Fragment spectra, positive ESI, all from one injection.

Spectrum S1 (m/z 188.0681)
99.044 <1000> <C5H7O2+ (C4H4NNa lost)>
130.050 <433>
87.045 <304> <C4H7O2+>
61.040 <270>
115.039 <178> <C6H6NNa+•>
90.055 <167> <C3H8NO2+ (C6H3Na lost)>
109.065 <154> <C7H9O+ (C2H2NNaO lost)>
71.050 <150> <C4H7O+>
95.050 <149> <C6H7O+ (C3H4NNaO lost)>
83.050 <147> <C5H7O+>
113.060 <146> <C6H9O2+ (C3H2NNa lost)>
127.075 <141>
121.966 <138>
84.045 <133> <C4H6NO+>
81.071 <124> <C6H9+>
72.082 <119>
57.034 <112> <C3H5O+>
102.055 <108> <C4H8NO2+ (C5H3Na lost)>
Call: Tentative composition C9H11NNaO2+. Another ion of the same compound would help confirm this. Retention 32 s.

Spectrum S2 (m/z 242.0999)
242.100 <1000> <precursor>
98.985 <514>
109.029 <511> <C6H5O2+>
83.061 <275>
127.039 <258> <C6H7O3+>
86.097 <203> <C5H12N+>
132.102 <175> <C6H14NO2+>
210.124 <156>
84.045 <147> <C4H6NO+>
97.029 <136> <C5H5O2+>
143.094 <121>
197.129 <115>
193.139 <109>
97.065 <96> <C6H9O+>
114.067 <96>
85.029 <94> <C4H5O2+>
99.044 <90> <C5H7O2+>
85.065 <89>
Call: Likely pantothenic acid, CC(C)(CO)C(O)C(=O)NCCC(=O)O (C9H17NO5, [M+Na]+). Retention 37 s.
Candidates for C9H17NO5 [M+Na]+, with the chance of each: 0.76 pantothenic acid, CC(C)(CO)C(O)C(=O)NCCC(=O)O; 0.24 other

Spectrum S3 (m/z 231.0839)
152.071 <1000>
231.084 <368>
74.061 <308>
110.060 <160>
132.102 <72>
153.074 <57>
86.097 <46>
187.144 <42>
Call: Ion formula C8H16NaO6+; adduct and structure open. Another ion of the same compound would help confirm this. Some main peaks are unassigned, so the spectrum may be mixed. Retention 37 s.

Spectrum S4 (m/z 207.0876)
137.046 <1000> <C5H5N4O+ (C4H6O lost)>
207.088 <814> <precursor>
103.039 <462>
87.045 <385> <C4H7O2+>
71.050 <244> <C4H7O+>
89.060 <210>
76.076 <205>
163.096 <130>
59.050 <126> <C3H7O+>
103.076 <86>
113.060 <83> <C6H9O2+ (C3H2N4 lost)>
77.060 <82>
111.081 <65> <C7H11O+ (C2N4O lost)>
184.969 <55>
84.960 <52>
153.091 <50>
138.049 <47>
188.128 <46>
Call: C9H11N4O2+; most likely C9H10N4O2 as [M+H]+. No structure assigned. Retention 35 s.
Candidates for C9H10N4O2 [M+H]+, with the chance of each: 0.09 CC(=O)CCn1cnc2c(=O)[nH]cnc21 (in silico); 0.05 CC(=O)CCn1cnc2nc[nH]c(=O)c21 (in silico); 0.04 9-(oxolan-2-yl)-1H-purin-6-one, O=c1[nH]cnc2c1ncn2C1CCCO1; 0.03 9-[(Z)-4-hydroxybut-2-enyl]-1H-purin-6-one, O=c1[nH]cnc2c1ncn2CC=CCO; 0.79 other

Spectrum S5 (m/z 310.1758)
213.123 <1000> <C10H17N2O3+ (C5H7NO lost)>
70.066 <818> <C4H8N+>
310.176 <409> <precursor>
126.055 <240> <C6H8NO2+>
98.060 <218> <C5H8NO+>
116.071 <212> <C5H10NO2+>
195.113 <165> <C10H15N2O2+>
214.127 <137>
167.118 <62> <C9H15N2O+>
71.069 <35>
Call: [M+H]+ of C15H23N3O4; probably Pro-Pro-Pro, O=C(O)C1CCCN1C(=O)C1CCCN1C(=O)C1CCCN1 or a near isomer. Likely class: Polypeptides. Retention 35 s.
Candidates for C15H23N3O4 [M+H]+, with the chance of each: 0.79 Pro-Pro-Pro, O=C(O)C1CCCN1C(=O)C1CCCN1C(=O)C1CCCN1; 0.21 other

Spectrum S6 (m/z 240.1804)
195.123 <1000> <C8H19O5+ (C2H7N lost)>
89.060 <567> <C4H9O2+>
133.086 <337>
193.930 <119>
196.126 <115>
177.112 <107> <C8H17O4+ (C2H9NO lost)>
128.032 <105>
153.052 <71>
188.925 <63>
224.089 <54>
211.941 <45>
107.071 <35>
112.037 <33>
90.063 <32>
Call: [M+NH4]+ of C10H22O5; best candidate, uncertain: 3,6,9,12-Tetraoxatetradecan-1-ol, CCOCCOCCOCCOCCO. Likely class: Organooxygen compounds. Retention 35 s.
Candidates for C10H22O5 [M+NH4]+, with the chance of each: 0.60 3,6,9,12-Tetraoxatetradecan-1-ol, CCOCCOCCOCCOCCO; 0.40 other

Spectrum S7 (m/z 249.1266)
72.081 <1000> <C4H10N+>
137.046 <425>
150.058 <277> <C5H12NO2S+ (C5H9NO lost)>
152.070 <137> <C8H10NO2+ (C2H11NOS lost)>
232.027 <76>
249.126 <72> <precursor>
55.055 <65> <C4H7+>
73.085 <55>
133.032 <40>
143.070 <37>
128.053 <35>
231.079 <31>
Call: [M+H]+ of C10H20N2O3S; probably CSCCC(NC(=O)C(N)C(C)C)C(=O)O or a near isomer. Likely class: Carboxylic acids and derivatives. Retention 34 s.
Candidates for C10H20N2O3S [M+H]+, with the chance of each: 0.74 CSCCC(NC(=O)C(N)C(C)C)C(=O)O; 0.26 other

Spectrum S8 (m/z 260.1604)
98.985 <1000>
109.029 <685> <C6H5O2+>
81.034 <454> <C5H5O+>
127.039 <318> <C6H7O3+>
86.097 <185> <C5H12N+>
85.029 <160> <C4H5O2+>
242.150 <139> <C11H20N3O3+ (H2O lost)>
163.060 <138>
85.040 <113> <C3H5N2O+>
99.044 <112> <C5H7O2+>
69.034 <96> <C4H5O+>
143.118 <94> <C7H15N2O+>
197.129 <74> <C10H17N2O2+ (CH5NO2 lost)>
156.102 <62> <C8H14NO2+>
84.045 <53> <C4H6NO+>
138.091 <52> <C8H12NO+>
132.102 <51> <C6H14NO2+>
74.097 <46> <C4H12N+>
Call: C11H22N3O4+; most likely C11H21N3O4 as [M+H]+. No structure assigned. Likely class: Carboxylic acids and derivatives. Retention 33 s.
Candidates for C11H21N3O4 [M+H]+, with the chance of each: 0.14 Gln-Leu, CC(C)CC(NC(=O)C(N)CCC(N)=O)C(=O)O; 0.86 other

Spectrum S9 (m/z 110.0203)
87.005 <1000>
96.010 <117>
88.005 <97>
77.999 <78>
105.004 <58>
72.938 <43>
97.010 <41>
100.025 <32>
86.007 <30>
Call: Reads as magnesium adduct ion (MgC2H4N3O+). A better scan would help confirm this. Retention 32 s.

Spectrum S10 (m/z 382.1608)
120.081 <1000> <C8H10N+>
249.123 <425> <C13H17N2O3+>
277.118 <205> <C14H17N2O4+>
186.091 <109> <C12H12NO+>
217.082 <109> <C8H13N2O5+>
121.084 <98>
102.055 <96> <C4H8NO2+>
250.127 <70>
106.050 <47> <C3H8NO3+>
199.071 <46> <C8H11N2O4+>
84.045 <38>
278.122 <34>
Call: [M+H]+ of C17H23N3O7; probably Phe-Glu-Ser, NC(Cc1ccccc1)C(=O)NC(CCC(=O)O)C(=O)NC(CO)C(=O)O or a near isomer. Likely class: Polypeptides. Retention 36 s.
Candidates for C17H23N3O7 [M+H]+, with the chance of each: 0.72 Phe-Glu-Ser, NC(Cc1ccccc1)C(=O)NC(CCC(=O)O)C(=O)NC(CO)C(=O)O; 0.28 other

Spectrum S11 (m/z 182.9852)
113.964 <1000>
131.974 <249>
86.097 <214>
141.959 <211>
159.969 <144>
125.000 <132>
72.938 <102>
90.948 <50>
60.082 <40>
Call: Reads as inorganic or metal-containing ion. Retention 33 s.

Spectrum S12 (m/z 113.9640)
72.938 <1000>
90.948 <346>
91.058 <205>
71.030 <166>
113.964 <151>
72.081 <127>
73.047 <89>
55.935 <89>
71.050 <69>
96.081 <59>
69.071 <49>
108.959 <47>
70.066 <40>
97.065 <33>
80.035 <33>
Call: Reads as iron adduct ion (FeC2H4NO+). Retention 36 s.

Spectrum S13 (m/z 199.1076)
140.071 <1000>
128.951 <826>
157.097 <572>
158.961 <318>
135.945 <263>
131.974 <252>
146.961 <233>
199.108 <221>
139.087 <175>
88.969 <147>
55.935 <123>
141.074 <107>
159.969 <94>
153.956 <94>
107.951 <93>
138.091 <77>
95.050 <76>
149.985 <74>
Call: C9H15N2O3+; most likely C9H14N2O3 as [M+H]+. No structure assigned. Some main peaks are unassigned, so the spectrum may be mixed. Retention 33 s.

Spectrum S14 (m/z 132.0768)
90.055 <1000> <C3H8NO2+ (CH2N2 lost)>
86.097 <957>
132.077 <692> <precursor>
74.024 <630> <C2H4NO2+ (C2H6N2 lost)>
72.938 <490>
88.040 <423> <C3H6NO2+ (CH4N2 lost)>
113.964 <379>
90.948 <159>
122.019 <89>
89.060 <67>
72.081 <66>
87.100 <54>
90.904 <49>
116.035 <48>
88.005 <45>
87.056 <43> <C3H7N2O+ (CH3NO lost)>
99.004 <40>
69.071 <37>
Call: Likely Creatine, CN(CC(=O)O)C(=N)N (C4H9N3O2, [M+H]+). Likely class: Carboxylic acids and derivatives. Retention 33 s.
Candidates for C4H9N3O2 [M+H]+, with the chance of each: 0.83 Creatine, CN(CC(=O)O)C(=N)N; 0.17 other

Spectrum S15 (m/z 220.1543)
60.045 <1000> <C2H6NO+>
132.102 <786> <C6H14NO2+ (C4H8O2 lost)>
86.097 <566> <C5H12N+>
176.118 <472>
173.128 <444>
95.061 <374>
133.105 <244>
174.132 <159>
87.100 <149>
94.066 <101> <C6H8N+>
61.048 <99>
82.066 <93> <C5H8N+>
175.086 <78>
130.050 <75>
87.056 <60>
177.122 <59>
132.081 <51> <C9H10N+ (CH12O4 lost)>
201.123 <48>
Call: C10H22NO4+; most likely C10H21NO4 as [M+H]+. No structure assigned. Retention 33 s.

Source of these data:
Source: Homo sapiens
Instrument: Q Exactive
Study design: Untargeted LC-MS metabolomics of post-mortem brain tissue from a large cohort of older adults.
Sample: material: brain tissue
Project: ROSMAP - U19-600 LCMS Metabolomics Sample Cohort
